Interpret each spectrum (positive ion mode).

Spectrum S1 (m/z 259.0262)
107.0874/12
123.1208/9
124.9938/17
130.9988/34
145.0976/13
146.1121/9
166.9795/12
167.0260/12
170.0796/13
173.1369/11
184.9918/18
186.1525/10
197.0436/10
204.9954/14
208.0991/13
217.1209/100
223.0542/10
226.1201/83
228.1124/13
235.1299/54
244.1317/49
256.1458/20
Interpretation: Probably not a sample metabolite as such: iron adduct ion, FeC9H15O5+. A better scan would help confirm this. Eluted at 365 s.

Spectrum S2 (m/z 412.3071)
119.0891/5
157.1041/6
171.1162/13 [C13H15+]
173.1366/10
188.1509/5
213.1647/12 [C16H21+]
227.1409/4
229.1591/5
232.2097/4
239.1676/5
259.1661/6
281.2336/6
282.2315/5
305.2253/6
323.2384/7 [C23H31O+ (H11NO4 lost)]
341.2479/100 [C23H33O2+ (H9NO3 lost)]
342.2535/31
359.2566/65 [C23H35O3+ (2 H2O + NH3 lost)]
360.2621/9
377.2662/16
378.2723/4
412.3044/22 [precursor]
Interpretation: Likely Norcholic acid, CC(CC(=O)O)C1CCC2C3C(O)CC4CC(O)CCC4(C)C3CC(O)C12C or a close isomer (C23H38O5, [M+NH4]+). Eluted at 366 s.
Ranked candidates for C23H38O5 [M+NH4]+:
  Norcholic acid, CC(CC(=O)O)C1CCC2C3C(O)CC4CC(O)CCC4(C)C3CC(O)C12C (29%)
  CC(CCC(=O)O)C1CCC2C1C(O)CC1C2C(O)CC2CC(O)CCC21C (6%)
  Noravicholic acid, CC(CC(=O)O)C1C(O)CC2C3C(O)CC4CC(O)CCC4(C)C3CCC21C (5%)
  something else (60%)

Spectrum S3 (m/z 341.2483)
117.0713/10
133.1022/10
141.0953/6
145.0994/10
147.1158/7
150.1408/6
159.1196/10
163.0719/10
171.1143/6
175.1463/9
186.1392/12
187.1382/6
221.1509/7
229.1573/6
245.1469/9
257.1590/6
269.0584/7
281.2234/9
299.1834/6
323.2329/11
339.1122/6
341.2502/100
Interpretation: Composition C23H33O2+; not identified further. Possibly formed in the source. Eluted at 367 s.

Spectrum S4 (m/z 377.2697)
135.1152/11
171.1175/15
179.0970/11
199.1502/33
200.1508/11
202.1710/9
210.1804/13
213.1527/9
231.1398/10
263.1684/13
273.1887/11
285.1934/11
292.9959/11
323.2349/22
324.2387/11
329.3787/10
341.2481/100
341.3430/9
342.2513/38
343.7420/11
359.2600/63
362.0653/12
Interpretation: Likely formula C23H36O4 ([M+H]+, ion C23H37O4+). Eluted at 367 s.

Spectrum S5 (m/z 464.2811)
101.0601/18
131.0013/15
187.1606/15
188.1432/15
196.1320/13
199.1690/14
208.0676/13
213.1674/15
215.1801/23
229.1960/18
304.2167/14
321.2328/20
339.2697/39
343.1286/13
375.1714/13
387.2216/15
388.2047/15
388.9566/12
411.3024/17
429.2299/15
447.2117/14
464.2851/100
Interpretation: Tentative composition C26H42NO4S+. A better scan would help confirm this. Eluted at 370 s.

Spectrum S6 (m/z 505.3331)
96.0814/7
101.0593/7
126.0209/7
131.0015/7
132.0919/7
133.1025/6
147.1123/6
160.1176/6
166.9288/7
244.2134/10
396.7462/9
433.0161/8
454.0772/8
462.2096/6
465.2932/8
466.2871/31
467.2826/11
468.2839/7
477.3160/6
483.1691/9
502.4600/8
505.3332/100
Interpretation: Small ions: 147.1123 C6H15N2O2+, 133.1025 C10H13+, 96.0814 C6H10N+. Formula: undetermined. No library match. Eluted at 373 s.

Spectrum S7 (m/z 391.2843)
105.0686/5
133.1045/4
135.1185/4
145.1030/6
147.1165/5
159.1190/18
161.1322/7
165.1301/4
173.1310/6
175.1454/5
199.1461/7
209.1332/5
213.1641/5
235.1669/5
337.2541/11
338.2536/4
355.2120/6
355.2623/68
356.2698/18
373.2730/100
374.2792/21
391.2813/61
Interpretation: Precursor loses H2O to 373.2730, 2 H2O to 355.2623, 3 H2O to 337.2541. Formula: undetermined. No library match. Eluted at 374 s.

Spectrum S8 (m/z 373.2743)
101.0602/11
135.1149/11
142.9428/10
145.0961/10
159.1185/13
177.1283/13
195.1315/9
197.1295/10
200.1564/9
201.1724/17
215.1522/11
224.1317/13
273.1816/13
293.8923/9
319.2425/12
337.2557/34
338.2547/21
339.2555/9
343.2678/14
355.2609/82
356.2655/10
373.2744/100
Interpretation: Composition C24H37O3+; not identified further. Eluted at 374 s.

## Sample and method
Species: Mus musculus
MS platform: maXis
Treatment: saline, no Streptococcus
Material: liver
Dataset: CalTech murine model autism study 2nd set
